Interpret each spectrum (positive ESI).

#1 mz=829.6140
109.1006,3.80  195.0978,7.65 [C9H16NaO3+]  229.1432,4.63  321.2373,21.46 [C18H34NaO3+]  337.2706,9.86 [C21H37O3+]  531.3613,100.00 [C30H52NaO6+]  532.3646,10.94  657.5006,24.07 [C39H70NaO6+]  658.4951,3.13  829.6108,57.71 [precursor]
Annotation?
Ion formula probably C48H86NaO9+. RT = 11.8 min

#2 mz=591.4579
339.1756,13.64 [C16H28NaO6+]  340.1799,1.40  365.1698,1.34  591.4554,100.00 [precursor]
What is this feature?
Ion formula probably C34H64NaO6+. Class: Fatty Acyls. Estimated probability 0.83. RT = 13.5 min

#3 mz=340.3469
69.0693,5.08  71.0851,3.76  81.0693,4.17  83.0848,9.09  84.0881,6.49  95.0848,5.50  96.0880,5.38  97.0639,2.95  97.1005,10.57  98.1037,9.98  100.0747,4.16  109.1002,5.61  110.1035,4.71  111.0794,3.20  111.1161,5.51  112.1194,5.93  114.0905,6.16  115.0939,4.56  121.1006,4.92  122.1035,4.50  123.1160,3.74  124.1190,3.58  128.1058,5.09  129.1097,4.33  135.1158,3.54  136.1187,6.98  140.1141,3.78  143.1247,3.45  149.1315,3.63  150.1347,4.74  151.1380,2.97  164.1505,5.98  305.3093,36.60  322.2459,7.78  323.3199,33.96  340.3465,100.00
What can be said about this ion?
Ion formula probably C22H44NO+. What was isolated is the M+2 isotope of that ion. RT = 11.5 min

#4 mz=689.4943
84.0229,4.03  89.0914,4.45  109.1004,11.03 [C8H13+]  113.1001,4.25  150.8778,3.74  173.1163,7.52 [C9H17O3+]  195.0010,3.71  195.0978,19.87 [C9H16NaO3+]  236.1436,3.53  242.9077,4.36  247.8990,4.05  254.1749,4.47  259.8310,3.81  277.1303,3.50  324.8689,4.24  368.6805,3.81  383.2385,9.55 [C19H36NaO6+]  402.1696,4.43  405.2213,52.25 [C21H34NaO6+]  495.3996,19.14  517.3831,82.67 [C30H54NaO5+]  689.4907,100.00 [precursor]
Annotation?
Ion formula probably C39H70NaO8+. RT = 12.3 min

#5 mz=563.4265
339.1753,10.89 [C16H28NaO6+]  340.1783,0.63  563.4248,100.00 [precursor]
Annotation?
Ion formula probably C32H60NaO6+. This scan alone may not settle the call. Estimated probability 0.78. RT = 12.5 min

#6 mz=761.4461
230.9918,5.54  249.0022,5.37  285.2405,6.51 [C17H33O3+]  307.2222,5.27 [C17H32NaO3+]  325.2327,39.89 [C17H34NaO4+]  326.2361,3.52  535.4295,100.00 [C31H60NaO5+]  536.4328,16.52  551.2455,3.92
Identity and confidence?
A weak lead: SQDG 28:0, C37H70O12S, [M+Na]+. Estimated probability 0.69. RT = 12.4 min

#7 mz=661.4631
109.1002,6.27 [C8H13+]  155.1054,3.25  173.1158,6.35 [C9H17O3+]  195.0977,27.73 [C9H16NaO3+]  383.2402,8.11 [C21H35O6+]  405.2216,54.10 [C21H34NaO6+]  406.2250,11.71  467.3694,23.08  468.3728,6.56  489.3513,94.78 [C28H50NaO5+]  490.3547,27.12  661.4598,100.00 [precursor]
What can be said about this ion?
Ion formula probably C37H66NaO8+. RT = 11.7 min

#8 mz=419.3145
57.0694,6.35 [C4H9+]  71.0849,25.88 [C5H11+]  85.1003,24.67 [C6H13+]  97.9522,3.42  138.8311,3.40  149.0222,100.00 [C8H5O3+]  159.8893,3.18  181.8936,3.04  221.2105,3.36  277.7028,3.36  402.3015,3.14  407.9919,4.39
Annotation?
[M+H]+ of C26H42O4; probably Diisononyl phthalate, CC(C)CCCCCCOC(=O)c1ccccc1C(=O)OCCCCCCC(C)C or a near isomer. Class: Benzene and substituted derivatives. This scan alone may not settle the call. Estimated probability 0.87. RT = 11.6 min.
Possible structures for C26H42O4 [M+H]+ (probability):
- Diisononyl phthalate, CC(C)CCCCCCOC(=O)c1ccccc1C(=O)OCCCCCCC(C)C (0.40)
- Dinonyl phthalate, CCCCCCCCCOC(=O)c1ccccc1C(=O)OCCCCCCCCC (0.07)
- 2-(16-methylheptadecoxycarbonyl)benzoic acid, CC(C)CCCCCCCCCCCCCCCOC(=O)c1ccccc1C(=O)O (0.05)
- Octyl decyl phthalate, CCCCCCCCCCOC(=O)c1ccccc1C(=O)OCCCCCCCC (0.04)
- 2-(15-methylheptadecoxycarbonyl)benzoic acid, CCC(C)CCCCCCCCCCCCCCOC(=O)c1ccccc1C(=O)O (0.04)
- none of these (0.40)

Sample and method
Source given for the study: environmental samples
Instrument: LTQ Orbitrap Elite
Sample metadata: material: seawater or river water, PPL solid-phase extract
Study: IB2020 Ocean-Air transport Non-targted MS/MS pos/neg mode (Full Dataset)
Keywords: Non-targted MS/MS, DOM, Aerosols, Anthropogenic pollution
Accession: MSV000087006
